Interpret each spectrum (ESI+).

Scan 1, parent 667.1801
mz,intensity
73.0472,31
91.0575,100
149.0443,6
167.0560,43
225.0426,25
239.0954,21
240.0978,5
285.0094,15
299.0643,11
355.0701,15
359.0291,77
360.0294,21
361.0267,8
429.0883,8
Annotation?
Likely siloxane background ion. RT 4.2 min.

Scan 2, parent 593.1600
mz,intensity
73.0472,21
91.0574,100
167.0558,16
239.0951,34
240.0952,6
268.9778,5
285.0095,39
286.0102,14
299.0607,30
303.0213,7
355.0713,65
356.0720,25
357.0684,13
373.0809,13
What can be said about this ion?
Likely siloxane background ion. RT 4.2 min.

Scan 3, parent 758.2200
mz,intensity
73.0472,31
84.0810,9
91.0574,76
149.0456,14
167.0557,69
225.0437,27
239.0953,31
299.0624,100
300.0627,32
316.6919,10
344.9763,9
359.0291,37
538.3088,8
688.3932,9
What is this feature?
Likely siloxane background ion. RT 4.2 min.

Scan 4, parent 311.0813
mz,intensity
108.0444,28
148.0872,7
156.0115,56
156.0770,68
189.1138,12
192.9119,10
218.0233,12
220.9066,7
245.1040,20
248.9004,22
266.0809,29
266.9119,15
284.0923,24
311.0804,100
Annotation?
Tentatively Sulfadimethoxine, COc1cc(NS(=O)(=O)c2ccc(N)cc2)nc(OC)n1 (C12H14N4O4S, [M+H]+). Likely class: Benzene and substituted derivatives. RT 4.2 min.
Candidates for C12H14N4O4S [M+H]+, with the chance of each: Sulfadimethoxine, COc1cc(NS(=O)(=O)c2ccc(N)cc2)nc(OC)n1: 67%; sulphamoprine, COc1cc(OC)nc(NS(=O)(=O)c2ccc(N)cc2)n1: 19%; Sulfadoxine, COc1ncnc(NS(=O)(=O)c2ccc(N)cc2)c1OC: 7%; other: 7%
Peak formulas, by exact mass: 311.0804 = precursor; 245.1040 = C12H13N4O2+ (loss of H2O2S); 218.0233 = C6H8N3O4S+ (loss of C6H7N); 189.1138 = C10H13N4+ (loss of C2H2O4S); 156.0770 = C6H10N3O2+ (loss of C6H5NO2S); 156.0115 = C6H6NO2S+ (loss of C6H9N3O2); 148.0872 = C8H10N3+ (loss of C4H5NO4S); 108.0444 = C6H6NO+

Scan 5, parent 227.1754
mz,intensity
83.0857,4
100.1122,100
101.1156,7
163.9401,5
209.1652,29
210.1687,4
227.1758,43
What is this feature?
Likely formula C12H22N2O2 ([M+H]+, ion C12H23N2O2+). A better scan would help confirm this. RT 4.3 min.
Candidates for C12H22N2O2 [M+H]+, with the chance of each: 1,8-diazacyclotetradecane-2,7-dione, O=C1CCCCC(=O)NCCCCCCN1: 40%; other: 60%
Peak formulas, by exact mass: 227.1758 = precursor; 209.1652 = C12H21N2O+ (loss of H2O); 100.1122 = C6H14N+ (loss of C6H9NO2); 83.0857 = C6H11+ (loss of C6H12N2O2)

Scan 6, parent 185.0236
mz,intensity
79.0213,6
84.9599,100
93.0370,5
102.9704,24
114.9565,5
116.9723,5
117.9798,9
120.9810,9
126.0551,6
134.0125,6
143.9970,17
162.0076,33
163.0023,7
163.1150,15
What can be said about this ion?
Reads as calcium adduct ion (CaC5H9N2O3+). RT 4.3 min.

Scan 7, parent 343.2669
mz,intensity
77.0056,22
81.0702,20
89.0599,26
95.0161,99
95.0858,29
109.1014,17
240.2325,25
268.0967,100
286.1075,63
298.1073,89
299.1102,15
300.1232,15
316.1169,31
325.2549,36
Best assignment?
Best ion formula, uncertain: C20H39O2S+. A better scan would help confirm this. Much of the strong signal is not assigned to this ion. RT 4.3 min.

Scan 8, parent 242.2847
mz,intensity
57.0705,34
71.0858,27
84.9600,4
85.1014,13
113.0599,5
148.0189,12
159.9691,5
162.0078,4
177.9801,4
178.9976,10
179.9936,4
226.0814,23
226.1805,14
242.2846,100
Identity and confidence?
The ion is C16H36N+. RT 4.3 min.

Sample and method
MS platform: Q Exactive
Preparation in this study: Thermo Vanquish UHPLC coupled to Q Exactive, data-dependent acquisition, positive ionisation mode.
Run type: standard
Material: standard mix
Method: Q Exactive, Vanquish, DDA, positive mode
Dataset: cyclic peptide 94NPD2 - positive mode
